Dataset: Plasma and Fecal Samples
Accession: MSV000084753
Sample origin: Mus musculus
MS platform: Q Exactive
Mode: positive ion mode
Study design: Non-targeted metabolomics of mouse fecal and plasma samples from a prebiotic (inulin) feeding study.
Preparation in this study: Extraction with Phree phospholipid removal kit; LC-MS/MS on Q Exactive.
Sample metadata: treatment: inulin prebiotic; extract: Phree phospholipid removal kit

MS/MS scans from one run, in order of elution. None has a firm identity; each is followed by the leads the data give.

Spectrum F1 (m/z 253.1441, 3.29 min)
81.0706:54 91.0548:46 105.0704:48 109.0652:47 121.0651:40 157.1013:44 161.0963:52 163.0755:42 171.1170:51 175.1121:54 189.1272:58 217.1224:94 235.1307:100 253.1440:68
Tentative composition C14H21O4+. This scan alone may not settle the call.
Peaks:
m/z 253.1440 precursor
m/z 217.1224 C14H17O2+ loss of 2 H2O
m/z 189.1272 C13H17O+ loss of CH2O2 + H2O
m/z 175.1121 C12H15O+ loss of C2H6O3
m/z 171.1170 C13H15+ loss of CH6O4
m/z 163.0755 C10H11O2+ loss of C4H10O2
m/z 161.0963 C11H13O+ loss of C3H8O3
m/z 157.1013 C12H13+ loss of C2H8O4
m/z 121.0651 C8H9O+
m/z 109.0652 C7H9O+
m/z 105.0704 C8H9+
m/z 91.0548 C7H7+
m/z 81.0706 C6H9+

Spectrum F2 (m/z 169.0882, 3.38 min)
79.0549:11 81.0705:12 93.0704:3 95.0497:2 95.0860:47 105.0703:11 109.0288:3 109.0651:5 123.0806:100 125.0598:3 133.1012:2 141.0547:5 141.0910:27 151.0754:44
Ion C9H13O3+, likely [M+H]+ of C9H12O3; structure open.
Peaks:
m/z 151.0754 C9H11O2+ loss of H2O
m/z 141.0910 C8H13O2+ loss of CO
m/z 141.0547 C7H9O3+ loss of C2H4
m/z 123.0806 C8H11O+ loss of CH2O2
m/z 109.0651 C7H9O+ loss of C2H4O2
m/z 105.0703 C8H9+ loss of CH2O2 + H2O
m/z 95.0860 C7H11+ loss of C2H2O3
m/z 81.0705 C6H9+ loss of C3H4O3
m/z 79.0549 C6H7+ loss of C3H6O3

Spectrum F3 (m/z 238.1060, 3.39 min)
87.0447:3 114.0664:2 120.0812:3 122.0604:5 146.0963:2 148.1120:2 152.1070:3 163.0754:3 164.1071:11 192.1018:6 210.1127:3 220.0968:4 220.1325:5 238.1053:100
Tentative composition C10H17NNaO4+. This ion alone may not settle the call.
Peaks:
m/z 238.1053 precursor
m/z 164.1071 C10H14NO+ loss of H3NaO3
m/z 163.0754 C10H11O2+ loss of H6NNaO2
m/z 152.1070 C9H14NO+ loss of CH3NaO3
m/z 146.0963 C10H12N+ loss of H5NaO4
m/z 122.0604 C7H8NO+
m/z 120.0812 C8H10N+
m/z 87.0447 C4H7O2+

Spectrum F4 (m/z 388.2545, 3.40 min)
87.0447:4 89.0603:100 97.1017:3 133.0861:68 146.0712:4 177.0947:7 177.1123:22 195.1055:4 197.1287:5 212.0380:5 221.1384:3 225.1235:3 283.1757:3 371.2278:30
Likely Octaethylene glycol, OCCOCCOCCOCCOCCOCCOCCOCCO (C16H34O9, [M+NH4]+). Class: Organooxygen compounds.
Peaks:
m/z 371.2278 C16H35O9+ loss of NH3
m/z 177.1123 C8H17O4+ from *CCOCCOCCOCCO
m/z 133.0861 C6H13O3+ from *CCOCCOCCO
m/z 89.0603 C4H9O2+ from *CCOCCO
Structure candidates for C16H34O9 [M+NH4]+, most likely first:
Octaethylene glycol, OCCOCCOCCOCCOCCOCCOCCOCCO (0.89)
other (0.11)

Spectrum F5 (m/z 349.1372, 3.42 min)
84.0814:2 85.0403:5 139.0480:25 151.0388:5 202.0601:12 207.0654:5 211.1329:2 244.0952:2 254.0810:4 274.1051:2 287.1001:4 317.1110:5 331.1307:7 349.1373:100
Tentative composition C15H22N2NaO6+.
Peaks:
m/z 349.1373 precursor
m/z 317.1110 C14H18N2NaO5+ loss of CH4O
m/z 287.1001 C13H16N2NaO4+ loss of C2H6O2
m/z 274.1051 C13H17NNaO4+ loss of C2H5NO2
m/z 254.0810 C15H12NO3+ loss of H10NNaO3
m/z 244.0952 C12H15NNaO3+
m/z 211.1329 C12H19O3+
m/z 207.0654 C11H11O4+
m/z 202.0601 C10H11NaO3+•
m/z 151.0388 C8H7O3+
m/z 139.0480 C4H8N2NaO2+
m/z 85.0403 C3H5N2O+
m/z 84.0814 C5H10N+

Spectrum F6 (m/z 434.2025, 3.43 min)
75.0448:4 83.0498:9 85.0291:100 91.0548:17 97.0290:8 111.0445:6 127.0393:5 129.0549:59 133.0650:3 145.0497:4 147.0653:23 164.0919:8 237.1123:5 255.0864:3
[M+NH4]+ of C19H28O10; a weak lead is CC1OC(OC2C(OCc3ccccc3)OC(CO)C(O)C2O)C(O)C(O)C1O or something close to it. Class: Organooxygen compounds.
Peaks:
m/z 237.1123 C13H17O4+
m/z 164.0919 C6H14NO4+
m/z 147.0653 C6H11O4+
m/z 145.0497 C6H9O4+
m/z 129.0549 C6H9O3+
m/z 127.0393 C6H7O3+
m/z 111.0445 C6H7O2+
m/z 97.0290 C5H5O2+
m/z 91.0548 C7H7+
m/z 85.0291 C4H5O2+
m/z 83.0498 C5H7O+
m/z 75.0448 C3H7O2+
Structure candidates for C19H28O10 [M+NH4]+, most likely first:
hydrangeifolin I, CC1OC(OCC2OC(OCc3ccccc3)C(O)C(O)C2O)C(O)C(O)C1O (0.15)
CC1OC(OC2C(OCc3ccccc3)OC(CO)C(O)C2O)C(O)C(O)C1O (0.12)
other (0.73)

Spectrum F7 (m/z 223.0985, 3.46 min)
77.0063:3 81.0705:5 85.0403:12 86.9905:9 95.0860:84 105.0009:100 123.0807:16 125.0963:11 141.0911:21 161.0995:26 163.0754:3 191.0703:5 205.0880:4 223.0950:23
By mass alone: 141.0911 C8H13O2+, 125.0963 C8H13O+, 123.0807 C8H11O+, 95.0860 C7H11+. No formula scored well. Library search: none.

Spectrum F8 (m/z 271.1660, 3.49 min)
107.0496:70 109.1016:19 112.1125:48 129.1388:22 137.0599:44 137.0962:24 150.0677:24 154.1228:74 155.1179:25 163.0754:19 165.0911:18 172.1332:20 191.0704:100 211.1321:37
Tentative composition C13H23N2O4+. This ion alone may not settle the call.
Peaks:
m/z 172.1332 C9H18NO2+ loss of C4H5NO2
m/z 165.0911 C10H13O2+
m/z 163.0754 C10H11O2+
m/z 155.1179 C8H15N2O+
m/z 154.1228 C9H16NO+
m/z 150.0677 C9H10O2+•
m/z 137.0962 C9H13O+
m/z 137.0599 C8H9O2+
m/z 129.1388 C7H17N2+
m/z 112.1125 C7H14N+
m/z 109.1016 C8H13+
m/z 107.0496 C7H7O+

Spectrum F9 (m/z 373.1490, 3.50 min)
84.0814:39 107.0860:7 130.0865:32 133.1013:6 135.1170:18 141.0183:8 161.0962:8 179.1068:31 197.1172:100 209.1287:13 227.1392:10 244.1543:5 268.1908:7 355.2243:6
Precursor loses C6H8O6 to 197.1172. By mass alone: 135.1170 C10H15+, 133.1013 C10H13+, 130.0865 C6H12NO2+, 107.0860 C8H11+, 84.0814 C5H10N+. Commonly read as 84.0814 (lysine or pipecolate immonium), though other structures fit. No formula scored well. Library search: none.

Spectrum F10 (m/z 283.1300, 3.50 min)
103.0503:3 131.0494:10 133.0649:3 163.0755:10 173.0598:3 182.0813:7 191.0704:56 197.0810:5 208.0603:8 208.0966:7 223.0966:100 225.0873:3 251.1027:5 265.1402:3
Reads as calcium adduct ion (CaC9H25NO6+).

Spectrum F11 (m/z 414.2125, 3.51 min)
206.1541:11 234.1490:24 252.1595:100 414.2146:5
Tentative composition C20H32NO8+.
Peaks:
m/z 414.2146 precursor
m/z 252.1595 C14H22NO3+
m/z 234.1490 C14H20NO2+
m/z 206.1541 C13H20NO+

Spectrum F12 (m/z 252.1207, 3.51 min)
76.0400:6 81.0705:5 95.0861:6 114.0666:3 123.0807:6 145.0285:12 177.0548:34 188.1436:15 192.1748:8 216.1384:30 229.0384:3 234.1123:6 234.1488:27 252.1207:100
Ion formula C11H19NNaO4+; adduct and structure open. This ion alone may not settle the call.

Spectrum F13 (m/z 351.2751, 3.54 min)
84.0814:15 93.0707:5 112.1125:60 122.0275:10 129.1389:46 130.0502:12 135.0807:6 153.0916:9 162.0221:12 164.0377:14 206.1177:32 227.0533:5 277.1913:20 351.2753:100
Ion C19H35N4O2+, likely [M+H]+ of C19H34N4O2; structure open.
Peaks:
m/z 351.2753 precursor
m/z 277.1913 C16H25N2O2+ loss of C3H10N2
m/z 206.1177 C12H16NO2+
m/z 153.0916 C9H13O2+
m/z 135.0807 C9H11O+
m/z 129.1389 C7H17N2+
m/z 112.1125 C7H14N+
m/z 93.0707 C7H9+
m/z 84.0814 C5H10N+
Structure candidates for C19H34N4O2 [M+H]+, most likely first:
NCCCNCCCCNCCCNC(=O)CCc1ccc(O)cc1 (0.45)
NCCCNCCCCNCCCNC(=O)CCc1ccccc1O (0.06)
NCCCNCCCCNCCCNC(=O)CCc1cccc(O)c1 (0.05)
other (0.44)

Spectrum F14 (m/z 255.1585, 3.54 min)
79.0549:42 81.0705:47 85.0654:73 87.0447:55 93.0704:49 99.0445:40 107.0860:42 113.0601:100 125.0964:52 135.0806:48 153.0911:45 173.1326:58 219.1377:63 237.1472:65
Tentative composition C14H23O4+.
Peaks:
m/z 219.1377 C14H19O2+ loss of 2 H2O
m/z 173.1326 C13H17+ loss of CH6O4
m/z 153.0911 C9H13O2+
m/z 135.0806 C9H11O+
m/z 125.0964 C8H13O+
m/z 113.0601 C6H9O2+
m/z 107.0860 C8H11+
m/z 99.0445 C5H7O2+
m/z 93.0704 C7H9+
m/z 87.0447 C4H7O2+
m/z 85.0654 C5H9O+
m/z 81.0705 C6H9+
m/z 79.0549 C6H7+

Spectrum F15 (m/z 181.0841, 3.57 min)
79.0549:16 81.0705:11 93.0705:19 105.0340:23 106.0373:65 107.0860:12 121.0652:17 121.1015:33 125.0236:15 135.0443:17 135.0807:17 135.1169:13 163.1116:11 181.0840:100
Tentative composition C8H14NaO3+. The call may need more than this one scan.

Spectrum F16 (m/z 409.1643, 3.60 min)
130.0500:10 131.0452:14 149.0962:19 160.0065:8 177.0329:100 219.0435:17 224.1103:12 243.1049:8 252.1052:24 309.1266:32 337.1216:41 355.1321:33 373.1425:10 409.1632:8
Precursor loses 3 H2O to 355.1321. Candidate ion formulas, none certain: C16H29N2O8S+ 0.77. If right, neutral C16H28N2O8S, [M+H]+. Assuming C16H29N2O8S+: peaks explained: 373.1425 C16H25N2O6S+, 355.1321 C16H23N2O5S+, 337.1216 C16H21N2O4S+, 309.1266 C15H21N2O3S+, 252.1052 C13H18NO2S+, 243.1049 C12H19O3S+, 224.1103 C12H18NOS+, 219.0435 C7H11N2O4S+, 160.0065 C5H6NO3S+, 149.0962 C10H13O+, 131.0452 C4H7N2O3+, 130.0500 C5H8NO3+. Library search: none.

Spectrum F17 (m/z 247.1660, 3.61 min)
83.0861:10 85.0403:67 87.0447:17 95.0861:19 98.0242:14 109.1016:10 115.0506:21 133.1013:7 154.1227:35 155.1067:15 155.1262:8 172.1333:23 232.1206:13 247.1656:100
Precursor loses C2H5NO2 to 172.1333. By mass alone: 155.1067 C9H15O2+, 154.1227 C9H16NO+, 115.0506 C4H7N2O2+, 109.1016 C8H13+, 95.0861 C7H11+, 87.0447 C4H7O2+, 85.0403 C3H5N2O+, 83.0861 C6H11+. Candidate ion formulas, none certain: C11H23N2O4+ 0.11. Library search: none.

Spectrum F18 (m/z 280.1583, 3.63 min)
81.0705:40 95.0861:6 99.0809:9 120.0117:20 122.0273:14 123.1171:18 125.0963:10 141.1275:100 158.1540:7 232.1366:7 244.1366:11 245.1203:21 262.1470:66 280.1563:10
Tentatively S-(1,4-dihydroxynonan-3-yl)-cysteine, CCCCCC(O)C(CCO)SCC(N)C(=O)O (C12H25NO4S, [M+H]+). Class: Carboxylic acids and derivatives.
Peaks:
m/z 280.1563 precursor
m/z 262.1470 C12H24NO3S+ loss of H2O
m/z 245.1203 C12H21O3S+ loss of H2O + NH3
m/z 244.1366 C12H22NO2S+ loss of 2 H2O
m/z 232.1366 C11H22NO2S+ loss of CH4O2
m/z 158.1540 C9H20NO+
m/z 141.1275 C9H17O+
m/z 125.0963 C8H13O+
m/z 123.1171 C9H15+
m/z 122.0273 C3H8NO2S+
m/z 120.0117 C3H6NO2S+
m/z 99.0809 C6H11O+
m/z 95.0861 C7H11+
m/z 81.0705 C6H9+
Structure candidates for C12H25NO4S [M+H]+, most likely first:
S-(1,4-dihydroxynonan-3-yl)-cysteine, CCCCCC(O)C(CCO)SCC(N)C(=O)O (0.57)
other (0.43)

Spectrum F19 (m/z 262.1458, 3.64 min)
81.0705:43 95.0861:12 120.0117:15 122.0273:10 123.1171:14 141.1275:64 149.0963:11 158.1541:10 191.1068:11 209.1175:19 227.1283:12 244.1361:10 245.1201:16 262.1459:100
Precursor loses NH3 to 245.1201, H2O to 244.1361. By mass alone: 158.1541 C9H20NO+, 149.0963 C10H13O+, 141.1275 C9H17O+, 123.1171 C9H15+, 95.0861 C7H11+, 81.0705 C6H9+. No formula scored well. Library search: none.

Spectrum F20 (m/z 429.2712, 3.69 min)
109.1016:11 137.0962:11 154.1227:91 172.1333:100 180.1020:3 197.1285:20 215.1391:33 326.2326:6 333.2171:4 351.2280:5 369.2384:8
Tentative composition C20H37N4O6+.
Peaks:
m/z 369.2384 C19H33N2O5+ loss of CH4N2O
m/z 351.2280 C19H31N2O4+ loss of CH6N2O2
m/z 326.2326 C18H32NO4+
m/z 215.1391 C10H19N2O3+
m/z 197.1285 C10H17N2O2+
m/z 172.1333 C9H18NO2+
m/z 154.1227 C9H16NO+
m/z 137.0962 C9H13O+
m/z 109.1016 C8H13+
Structure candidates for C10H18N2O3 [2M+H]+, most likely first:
2-[1-[(carbamoylamino)methyl]cyclohexyl]acetic acid, NC(=O)NCC1(CC(=O)O)CCCCC1 (0.12)
other (0.88)

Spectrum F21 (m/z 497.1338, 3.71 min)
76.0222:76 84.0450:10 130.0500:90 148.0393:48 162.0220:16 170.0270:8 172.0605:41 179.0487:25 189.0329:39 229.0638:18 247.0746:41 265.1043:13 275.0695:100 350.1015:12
Ion C20H25N4O9S+, likely [M+H]+ of C20H24N4O9S; structure open.
Peaks:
m/z 350.1015 C12H20N3O7S+
m/z 275.0695 C10H15N2O5S+
m/z 189.0329 C6H9N2O3S+
m/z 172.0605 C7H10NO4+
m/z 170.0270 C7H8NO2S+
m/z 162.0220 C5H8NO3S+
m/z 148.0393 C8H6NO2+
m/z 130.0500 C5H8NO3+
m/z 84.0450 C4H6NO+
m/z 76.0222 C2H6NS+

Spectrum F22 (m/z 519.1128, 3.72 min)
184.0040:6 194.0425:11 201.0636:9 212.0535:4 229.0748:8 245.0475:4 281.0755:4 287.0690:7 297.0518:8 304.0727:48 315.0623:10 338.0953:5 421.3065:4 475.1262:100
Reads as iron adduct ion (FeC18H29N3O11+).

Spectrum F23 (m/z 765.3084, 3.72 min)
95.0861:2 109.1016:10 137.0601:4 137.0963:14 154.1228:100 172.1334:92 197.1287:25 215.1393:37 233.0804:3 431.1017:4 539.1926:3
By mass alone: 172.1334 C9H18NO2+, 154.1228 C9H16NO+, 137.0963 C9H13O+, 109.1016 C8H13+. No formula scored well. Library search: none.

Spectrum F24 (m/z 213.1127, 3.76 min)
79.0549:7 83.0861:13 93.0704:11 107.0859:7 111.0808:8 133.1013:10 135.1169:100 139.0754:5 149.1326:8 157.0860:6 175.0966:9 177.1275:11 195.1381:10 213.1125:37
Ion C11H17O4+, likely [M+H]+ of C11H16O4; structure open.
Peaks:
m/z 213.1125 precursor
m/z 175.0966 C8H15O4+ loss of C3H2
m/z 157.0860 C8H13O3+ loss of C3H4O
m/z 139.0754 C8H11O2+ loss of C3H6O2
m/z 135.1169 C10H15+ loss of CH2O4
m/z 133.1013 C10H13+ loss of CH4O4
m/z 111.0808 C7H11O+
m/z 107.0859 C8H11+
m/z 93.0704 C7H9+
m/z 83.0861 C6H11+
m/z 79.0549 C6H7+
Structure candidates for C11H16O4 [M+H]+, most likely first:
4-(3-hydroxypropyl)-2,6-dimethoxyphenol, COc1cc(CCCO)cc(OC)c1O (0.14)
other (0.86)

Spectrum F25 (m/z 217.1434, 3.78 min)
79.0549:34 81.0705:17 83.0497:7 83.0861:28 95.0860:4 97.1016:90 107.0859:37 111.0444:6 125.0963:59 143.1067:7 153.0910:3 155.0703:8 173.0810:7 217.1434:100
Tentatively the lipid MG 8:0;O (C11H22O5, [M+H-H2O]+).
Peaks:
m/z 217.1434 precursor
m/z 173.0810 C8H13O4+ loss of C3H8
m/z 155.0703 C8H11O3+ loss of C3H10O
m/z 143.1067 C8H15O2+ loss of C3H6O2
m/z 125.0963 C8H13O+ loss of C3H8O3
m/z 111.0444 C6H7O2+
m/z 107.0859 C8H11+
m/z 97.1016 C7H13+
m/z 95.0860 C7H11+
m/z 83.0861 C6H11+
m/z 83.0497 C5H7O+
m/z 81.0705 C6H9+
m/z 79.0549 C6H7+

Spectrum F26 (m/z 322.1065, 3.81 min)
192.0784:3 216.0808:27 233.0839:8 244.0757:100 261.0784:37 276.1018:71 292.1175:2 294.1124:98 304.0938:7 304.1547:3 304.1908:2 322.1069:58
Precursor loses CO to 294.1124, CH2O2 to 276.1018. Candidate ion formulas, none certain: C19H16NO4+ 0.80; C11H20N3O6S+ 0.08. If right, neutral C19H15NO4, [M+H]+. Assuming C19H16NO4+: assigned ions: 294.1124 C18H16NO3+, 276.1018 C18H14NO2+, 244.0757 C17H10NO+, 216.0808 C16H10N+. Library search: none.

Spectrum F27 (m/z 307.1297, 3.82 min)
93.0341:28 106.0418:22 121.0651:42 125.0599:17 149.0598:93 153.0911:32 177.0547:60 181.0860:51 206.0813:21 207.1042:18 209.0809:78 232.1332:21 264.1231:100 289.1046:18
By mass alone: 125.0599 C7H9O2+, 121.0651 C8H9O+, 93.0341 C6H5O+. Candidate ion formulas, none certain: C15H19N2O5+ 0.22. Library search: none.

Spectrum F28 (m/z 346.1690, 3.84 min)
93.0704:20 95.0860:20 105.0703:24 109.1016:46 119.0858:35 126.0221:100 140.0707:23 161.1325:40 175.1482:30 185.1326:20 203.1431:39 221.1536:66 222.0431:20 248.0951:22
Tentatively the lipid FA 14:3;O amide of taurine (C16H27NO5S, [M+H]+).
Peaks:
m/z 248.0951 C10H18NO4S+ loss of C6H10O
m/z 222.0431 C7H12NO5S+
m/z 221.1536 C14H21O2+
m/z 203.1431 C14H19O+
m/z 185.1326 C14H17+
m/z 175.1482 C13H19+
m/z 161.1325 C12H17+
m/z 140.0707 C7H10NO2+
m/z 126.0221 C2H8NO3S+
m/z 119.0858 C9H11+
m/z 109.1016 C8H13+
m/z 105.0703 C8H9+
m/z 95.0860 C7H11+
m/z 93.0704 C7H9+

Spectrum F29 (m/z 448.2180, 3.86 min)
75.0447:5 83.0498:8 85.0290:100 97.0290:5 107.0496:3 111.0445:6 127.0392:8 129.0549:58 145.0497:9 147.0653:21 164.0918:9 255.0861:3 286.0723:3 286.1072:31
[M+NH4]+ of C20H30O10; a weak lead is CC1OC(OC2C(O)C(CO)OC(OCCc3ccccc3)C2O)C(O)C(O)C1O or something close to it. Class: Organooxygen compounds.
Peaks:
m/z 164.0918 C6H14NO4+
m/z 147.0653 C6H11O4+
m/z 145.0497 C6H9O4+
m/z 129.0549 C6H9O3+
m/z 127.0392 C6H7O3+
m/z 111.0445 C6H7O2+
m/z 97.0290 C5H5O2+
m/z 85.0290 C4H5O2+
m/z 83.0498 C5H7O+
m/z 75.0447 C3H7O2+
Structure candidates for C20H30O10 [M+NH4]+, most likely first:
2-Phenylethyl D-rutinoside, CC1OC(OCC2OC(OCCc3ccccc3)C(O)C(O)C2O)C(O)C(O)C1O (0.30)
CC1OC(OC2C(O)C(CO)OC(OCCc3ccccc3)C2O)C(O)C(O)C1O (0.05)
CC1OC(OC2C(OCCc3ccccc3)OC(CO)C(O)C2O)C(O)C(O)C1O (0.04)
other (0.61)
